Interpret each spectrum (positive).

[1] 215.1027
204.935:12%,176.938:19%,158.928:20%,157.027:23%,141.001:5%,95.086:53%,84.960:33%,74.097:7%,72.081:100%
By mass alone: 95.086 C7H11+, 74.097 C4H12N+, 72.081 C4H10N+. It comes off at 2.5 min.

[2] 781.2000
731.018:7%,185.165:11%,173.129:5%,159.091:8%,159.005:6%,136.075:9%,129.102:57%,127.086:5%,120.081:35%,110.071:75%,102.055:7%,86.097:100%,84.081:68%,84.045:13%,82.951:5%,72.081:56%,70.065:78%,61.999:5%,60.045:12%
By mass alone: 159.091 C10H11N2+, 129.102 C6H13N2O+, 120.081 C8H10N+, 110.071 C5H8N3+, 102.055 C4H8NO2+, 86.097 C5H12N+, 84.081 C5H10N+, 84.045 C4H6NO+, 72.081 C4H10N+, 70.065 C4H8N+, 60.045 C2H6NO+. Commonly read as 120.081 (phenylalanine immonium), 110.071 (histidine immonium), 86.097 (leucine or isoleucine immonium), though other structures fit. It comes off at 4.5 min.

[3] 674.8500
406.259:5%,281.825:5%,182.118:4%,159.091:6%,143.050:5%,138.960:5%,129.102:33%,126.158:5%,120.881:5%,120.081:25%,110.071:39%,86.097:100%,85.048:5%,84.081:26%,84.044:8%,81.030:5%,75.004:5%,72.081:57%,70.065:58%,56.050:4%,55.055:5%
Tentative formulas, best first: C13H15BrCl2KN2O18+ (score 0.60, explains 66%). The first would be C13H15BrCl2N2O18 as [M+K]+. Assuming C13H15BrCl2KN2O18+: peaks explained: 129.102 C6H13N2O+, 120.081 C8H10N+, 86.097 C5H12N+, 84.081 C5H10N+, 84.044 C4H6NO+, 72.081 C4H10N+, 70.065 C4H8N+, 55.055 C4H7+. It comes off at 4.5 min.

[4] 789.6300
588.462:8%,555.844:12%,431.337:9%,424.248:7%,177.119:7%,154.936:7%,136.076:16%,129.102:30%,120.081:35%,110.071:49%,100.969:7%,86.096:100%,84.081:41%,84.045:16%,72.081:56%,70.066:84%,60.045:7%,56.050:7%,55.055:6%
By mass alone: 136.076 C8H10NO+, 129.102 C6H13N2O+, 120.081 C8H10N+, 110.071 C5H8N3+, 86.096 C5H12N+, 84.081 C5H10N+, 84.045 C4H6NO+, 72.081 C4H10N+, 70.066 C4H8N+, 60.045 C2H6NO+, 56.050 C3H6N+, 55.055 C4H7+. Commonly read as 136.076 (tyrosine immonium), 120.081 (phenylalanine immonium), 110.071 (histidine immonium), though other structures fit. It comes off at 4.5 min.

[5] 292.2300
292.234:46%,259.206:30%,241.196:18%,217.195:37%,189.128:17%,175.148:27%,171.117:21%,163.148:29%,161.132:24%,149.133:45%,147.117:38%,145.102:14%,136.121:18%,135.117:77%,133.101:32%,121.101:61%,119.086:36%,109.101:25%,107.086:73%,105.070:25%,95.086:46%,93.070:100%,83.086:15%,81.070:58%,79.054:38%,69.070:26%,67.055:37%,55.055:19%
Tentative formulas, best first: C15H34NO2S+ (score 0.17, explains 83%). By mass alone: 83.086 C6H11+, 81.070 C6H9+, 79.054 C6H7+, 69.070 C5H9+, 67.055 C5H7+, 55.055 C4H7+. It comes off at 6.5 min.

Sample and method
Source: Mus musculus
Acquired on: Q Exactive
Run details: extract: methanol-water (1:1); method: C18 reverse phase, positive ESI, Q Exactive; sex: female; material: adrenal gland
Dataset: ABX 3D Mouse Plates 17-21
